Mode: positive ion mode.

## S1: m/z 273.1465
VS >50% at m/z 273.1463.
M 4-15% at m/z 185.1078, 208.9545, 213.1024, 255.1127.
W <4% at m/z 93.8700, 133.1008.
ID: Composition C15H22NaO3+; not identified further. This ion alone may not settle the call. Observed at 8.2 min.

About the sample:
Organism: Fusarium culmorum
Instrument: Q-Exactive
Preparation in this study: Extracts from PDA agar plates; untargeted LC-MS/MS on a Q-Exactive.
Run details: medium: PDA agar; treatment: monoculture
Dataset: Fusarium - Serratia Interaction
